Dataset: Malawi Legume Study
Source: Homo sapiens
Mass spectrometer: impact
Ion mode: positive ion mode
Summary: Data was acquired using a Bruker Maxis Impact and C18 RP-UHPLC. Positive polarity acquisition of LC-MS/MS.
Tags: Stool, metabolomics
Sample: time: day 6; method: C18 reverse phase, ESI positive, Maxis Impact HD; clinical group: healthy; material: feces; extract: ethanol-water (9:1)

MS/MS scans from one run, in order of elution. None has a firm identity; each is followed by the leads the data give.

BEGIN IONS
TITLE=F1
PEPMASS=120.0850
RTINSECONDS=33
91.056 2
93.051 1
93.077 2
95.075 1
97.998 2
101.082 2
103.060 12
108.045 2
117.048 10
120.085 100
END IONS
Best ion formula, uncertain: C5H14NS+. A better scan would help confirm this.

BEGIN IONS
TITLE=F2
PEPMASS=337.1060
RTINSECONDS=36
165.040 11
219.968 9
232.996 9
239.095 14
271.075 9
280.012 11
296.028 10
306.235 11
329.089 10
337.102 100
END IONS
Composition C18H18NaO5+; not identified further. This ion alone may not settle the call.

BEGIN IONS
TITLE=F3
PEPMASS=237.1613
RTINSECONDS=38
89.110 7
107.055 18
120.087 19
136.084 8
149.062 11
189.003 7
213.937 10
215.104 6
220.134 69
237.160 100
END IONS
Composition C13H21N2O2+; not identified further. A better scan would help confirm this.

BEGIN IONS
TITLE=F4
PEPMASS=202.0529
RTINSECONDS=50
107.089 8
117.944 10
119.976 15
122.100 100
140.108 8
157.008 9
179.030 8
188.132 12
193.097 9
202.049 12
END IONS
Best ion formula, uncertain: C8H12NO3S+. A better scan would help confirm this. Some main peaks are unassigned, so the spectrum may be mixed.

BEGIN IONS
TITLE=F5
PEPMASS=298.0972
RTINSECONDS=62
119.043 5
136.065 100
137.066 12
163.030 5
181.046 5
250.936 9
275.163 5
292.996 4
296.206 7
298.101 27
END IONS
[M+H]+ of C11H15N5O3S; a weak lead is 5'-methylthioadenosine, CSCC1OC(n2cnc3c(N)ncnc32)C(O)C1O or something close to it. Estimated probability 0.56.
Chance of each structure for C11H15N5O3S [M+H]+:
- 5'-methylthioadenosine, CSCC1OC(n2cnc3c(N)ncnc32)C(O)C1O, p=0.35
- CSC1C(O)C(CO)OC1n1cnc2c(N)ncnc21, p=0.08
- CC1(n2cnc3c(N)ncnc32)OC(CO)C(O)C1S, p=0.07
- something else, p=0.50

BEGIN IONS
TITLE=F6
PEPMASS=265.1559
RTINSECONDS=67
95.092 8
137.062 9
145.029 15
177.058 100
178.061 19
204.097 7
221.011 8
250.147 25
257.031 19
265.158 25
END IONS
Composition C14H21N2O3+; not identified further. Some main peaks are unassigned, so the spectrum may be mixed.

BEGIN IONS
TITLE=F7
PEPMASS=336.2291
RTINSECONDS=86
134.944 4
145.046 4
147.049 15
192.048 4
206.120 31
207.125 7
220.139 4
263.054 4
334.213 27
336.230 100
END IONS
Composition C18H30N3O3+; not identified further. A better scan would help confirm this.

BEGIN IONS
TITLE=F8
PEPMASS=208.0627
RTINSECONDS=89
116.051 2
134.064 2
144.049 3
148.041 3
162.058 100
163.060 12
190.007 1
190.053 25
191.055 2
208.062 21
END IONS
Ranked ion formulas (unconfirmed): C7H14NO4S+ 0.72. Top candidate: [M+H]+ of C7H13NO4S. If C7H14NO4S+: assigned ions: 190.053 C7H12NO3S+, 162.058 C6H12NO2S+. Precursor loses H2O to 190.053, CH2O2 to 162.058.

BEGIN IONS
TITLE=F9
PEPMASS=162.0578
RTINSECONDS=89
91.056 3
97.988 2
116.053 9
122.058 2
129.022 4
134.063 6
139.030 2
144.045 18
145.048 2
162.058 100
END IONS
Composition C6H12NO2S+; not identified further. A better scan would help confirm this.

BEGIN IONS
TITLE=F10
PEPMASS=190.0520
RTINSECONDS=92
120.859 6
134.063 9 C5H12NOS+ (loss of C2O2)
144.046 11
148.043 6 C5H10NO2S+ (loss of C2H2O)
155.992 5
162.059 100 C6H12NO2S+ (loss of CO)
163.055 5
167.981 7
181.048 6
190.050 20
END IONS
Ion C7H12NO3S+, likely [M+H]+ of C7H11NO3S; structure open. A better scan would help confirm this. Estimated probability 0.86.
Chance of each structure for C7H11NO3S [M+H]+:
- CC(NC1CCSC1=O)C(=O)O, p=0.09
- CC1(C)SCC(C(=O)O)N1C=O, p=0.08
- 3-[formyl(methyl)amino]thiolane-3-carboxylic acid, CN(C=O)C1(C(=O)O)CCSC1, p=0.04
- 3-formyl-5,5-dimethyl-1,3-thiazolidine-4-carboxylic acid, CC1(C)SCN(C=O)C1C(=O)O, p=0.03
- 6,6-dimethyl-5-oxothiomorpholine-3-carboxylic acid, CC1(C)SCC(C(=O)O)NC1=O, p=0.03
- something else, p=0.73

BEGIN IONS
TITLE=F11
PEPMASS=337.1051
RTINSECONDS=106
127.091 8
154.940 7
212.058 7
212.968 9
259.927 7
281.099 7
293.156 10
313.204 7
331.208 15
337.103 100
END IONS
Composition C18H18NaO5+; not identified further. This ion alone may not settle the call.

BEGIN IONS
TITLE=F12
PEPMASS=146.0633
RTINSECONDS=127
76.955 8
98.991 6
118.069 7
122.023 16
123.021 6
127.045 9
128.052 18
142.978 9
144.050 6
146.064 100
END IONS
Ion C6H12NOS+, likely [M+H]+ of C6H11NOS; structure open.

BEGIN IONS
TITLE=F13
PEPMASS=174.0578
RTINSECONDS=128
107.055 6
122.032 6
128.052 20 C6H10NS+ (loss of CH2O2)
128.117 5
132.005 6
132.044 7
146.063 100 C6H12NOS+ (loss of CO)
147.067 14
150.017 30
161.078 5
END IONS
Best ion formula, uncertain: C7H12NO2S+. A better scan would help confirm this. Estimated probability 0.65.

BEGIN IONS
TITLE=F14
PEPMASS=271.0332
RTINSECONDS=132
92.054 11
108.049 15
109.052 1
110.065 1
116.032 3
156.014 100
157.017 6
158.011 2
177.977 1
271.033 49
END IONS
sulfamethizole, Cc1nnc(NS(=O)(=O)c2ccc(N)cc2)s1; C9H10N4O2S2, [M+H]+. No standard was run.

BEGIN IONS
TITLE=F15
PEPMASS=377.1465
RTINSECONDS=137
99.048 5
147.054 5 C8H7N2O+
162.060 5
172.089 11
177.052 5 C5H9N2O5+
216.076 9 C11H10N3O2+ (loss of C6H11NO4)
243.091 44
244.091 10
359.140 5
377.145 100 C17H21N4O6+ precursor
END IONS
[M+H]+ of C17H20N4O6; best candidate, uncertain: Riboflavin, Cc1cc2nc3c(=O)[nH]c(=O)nc-3n(CC(O)C(O)C(O)CO)c2cc1C. Likely class: Pteridines and derivatives. Estimated probability 0.58.
Chance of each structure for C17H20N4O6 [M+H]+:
- Riboflavin, Cc1cc2nc3c(=O)[nH]c(=O)nc-3n(CC(O)C(O)C(O)CO)c2cc1C, p=0.58
- Cc1ccc2c(nc3c(=O)[nH]c(=O)nc-3n2CC(O)C(O)C(O)CO)c1C, p=0.09
- Cc1cc2nc3[nH]c(=O)n(CC(O)C(O)C(O)CO)c(=O)c3nc2cc1C, p=0.04
- something else, p=0.29

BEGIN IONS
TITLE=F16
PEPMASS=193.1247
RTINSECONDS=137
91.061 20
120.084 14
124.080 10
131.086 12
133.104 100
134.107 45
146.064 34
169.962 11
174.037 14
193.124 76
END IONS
Precursor loses C2H4O2 to 133.104.

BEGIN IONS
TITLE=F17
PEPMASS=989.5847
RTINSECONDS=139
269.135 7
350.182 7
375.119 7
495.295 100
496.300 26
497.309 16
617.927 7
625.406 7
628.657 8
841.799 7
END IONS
Ion C56H77N8O8+, likely [2M+H]+ of C28H38N4O4; structure open. This ion alone may not settle the call. Estimated probability 0.83.

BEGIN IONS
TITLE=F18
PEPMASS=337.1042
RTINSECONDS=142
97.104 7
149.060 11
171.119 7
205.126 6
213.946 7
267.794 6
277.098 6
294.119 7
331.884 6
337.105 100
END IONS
Best ion formula, uncertain: C18H18NaO5+. This ion alone may not settle the call.

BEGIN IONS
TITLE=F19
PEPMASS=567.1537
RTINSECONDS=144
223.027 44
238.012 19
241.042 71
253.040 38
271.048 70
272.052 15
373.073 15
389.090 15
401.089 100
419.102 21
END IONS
Ranked ion formulas (unconfirmed): C26H33O10P2+ 0.27.

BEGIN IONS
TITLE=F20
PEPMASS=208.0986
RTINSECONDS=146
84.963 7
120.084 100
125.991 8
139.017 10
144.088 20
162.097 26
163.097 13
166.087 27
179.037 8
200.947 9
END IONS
Best ion formula, uncertain: C11H14NO3+. A better scan would help confirm this. Some main peaks are unassigned, so the spectrum may be mixed.

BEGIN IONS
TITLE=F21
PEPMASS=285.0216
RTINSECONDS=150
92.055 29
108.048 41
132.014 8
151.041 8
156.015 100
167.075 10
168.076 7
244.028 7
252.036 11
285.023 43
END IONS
Composition C10H10ClN4O2S+; not identified further. Some main peaks are unassigned, so the spectrum may be mixed.

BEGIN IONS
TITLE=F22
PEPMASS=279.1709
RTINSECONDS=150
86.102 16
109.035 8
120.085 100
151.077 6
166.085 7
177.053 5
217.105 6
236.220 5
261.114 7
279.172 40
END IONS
Ion C15H23N2O3+, likely [M+H]+ of C15H22N2O3; structure open. Some main peaks are unassigned, so the spectrum may be mixed.

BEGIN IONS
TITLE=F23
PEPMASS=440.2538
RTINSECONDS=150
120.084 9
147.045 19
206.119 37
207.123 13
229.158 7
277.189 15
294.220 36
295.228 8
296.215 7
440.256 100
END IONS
Ion C25H34N3O4+, likely [M+H]+ of C25H33N3O4; structure open.

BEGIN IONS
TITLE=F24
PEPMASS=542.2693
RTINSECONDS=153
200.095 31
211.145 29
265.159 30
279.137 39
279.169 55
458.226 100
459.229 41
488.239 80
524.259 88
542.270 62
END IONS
Ranked ion formulas (unconfirmed): C23H41N3NaO10+ 0.20; C29H40N3O5S+ 0.20. Precursor loses H2O to 524.259, 3 H2O to 488.239.

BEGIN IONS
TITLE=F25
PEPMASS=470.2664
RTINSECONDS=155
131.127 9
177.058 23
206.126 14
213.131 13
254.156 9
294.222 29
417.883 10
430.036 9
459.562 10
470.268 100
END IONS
Best ion formula, uncertain: C26H36N3O5+. A better scan would help confirm this.

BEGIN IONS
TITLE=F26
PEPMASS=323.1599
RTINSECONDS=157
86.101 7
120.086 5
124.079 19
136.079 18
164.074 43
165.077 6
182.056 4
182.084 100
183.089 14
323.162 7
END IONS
Best ion formula, uncertain: C16H23N2O5+. A better scan would help confirm this. Some main peaks are unassigned, so the spectrum may be mixed.

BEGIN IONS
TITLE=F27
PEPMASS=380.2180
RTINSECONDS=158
86.101 28
166.090 14
187.125 15
187.147 85 C14H19+ (loss of C5H11N3O5)
215.143 100 C15H19O+ (loss of C4H11N3O4)
279.064 12
279.171 19 C15H23N2O3+ (loss of C4H7NO2)
332.216 11
341.027 11
347.089 13
END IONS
Best ion formula, uncertain: C19H30N3O5+. Estimated probability 0.61.
Chance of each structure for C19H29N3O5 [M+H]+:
- Thr-Ile-Phe, CCC(C)C(NC(=O)C(N)C(C)O)C(=O)NC(Cc1ccccc1)C(=O)O, p=0.21
- Thr-Leu-Phe, CC(C)CC(NC(=O)C(N)C(C)O)C(=O)NC(Cc1ccccc1)C(=O)O, p=0.16
- something else, p=0.63

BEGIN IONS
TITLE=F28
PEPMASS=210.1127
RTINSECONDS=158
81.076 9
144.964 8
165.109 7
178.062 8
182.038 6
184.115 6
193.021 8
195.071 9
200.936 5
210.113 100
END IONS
Best ion formula, uncertain: C11H16NO3+.

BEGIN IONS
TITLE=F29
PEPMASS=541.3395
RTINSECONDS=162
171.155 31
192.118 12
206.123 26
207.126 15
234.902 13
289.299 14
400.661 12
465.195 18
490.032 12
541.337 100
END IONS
Best ion formula, uncertain: C30H45N4O5+. A better scan would help confirm this.

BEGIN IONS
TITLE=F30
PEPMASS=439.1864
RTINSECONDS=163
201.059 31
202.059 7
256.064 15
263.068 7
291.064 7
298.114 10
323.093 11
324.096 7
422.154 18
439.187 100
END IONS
Composition C24H27N2O6+; not identified further. A better scan would help confirm this.

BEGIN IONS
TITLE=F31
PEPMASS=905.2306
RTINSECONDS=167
147.047 56
148.053 13
303.053 53
304.051 18
309.098 100 C15H17O7+
310.097 16
540.330 10
580.810 9
592.601 7
619.016 7 C25H15O19+
END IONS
[M+H]+ of C41H44O23; a weak lead is Quercetin 3-(2'''-p-coumarylsambubioside)-7-glucoside, O=C(C=Cc1ccc(O)cc1)OC1C(OC2C(Oc3c(-c4ccc(O)c(O)c4)oc4cc(OC5OC(CO)C(O)C(O)C5O)cc(O)c4c3=O)OC(CO)C(O)C2O)OCC(O)C1O or something close to it. Likely class: Flavonoids. A better scan would help confirm this. Estimated probability 0.50.

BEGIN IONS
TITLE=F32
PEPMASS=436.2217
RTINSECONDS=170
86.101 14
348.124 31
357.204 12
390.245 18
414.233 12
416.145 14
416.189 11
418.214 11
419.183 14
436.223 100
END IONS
Best ion formula, uncertain: C25H30N3O4+. A better scan would help confirm this.

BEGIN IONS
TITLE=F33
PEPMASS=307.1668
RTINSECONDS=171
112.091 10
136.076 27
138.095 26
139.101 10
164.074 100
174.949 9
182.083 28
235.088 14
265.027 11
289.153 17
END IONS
Composition C16H23N2O4+; not identified further. A better scan would help confirm this. Some main peaks are unassigned, so the spectrum may be mixed.

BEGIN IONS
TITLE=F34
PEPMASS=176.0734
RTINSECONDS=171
74.936 6
130.035 6
130.067 100 C6H12NS+ (loss of CH2O2)
145.942 6
159.949 6
176.074 53 C7H14NO2S+ precursor
END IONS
Ion C7H14NO2S+, likely [M+H]+ of C7H13NO2S; structure open. Estimated probability 0.83.
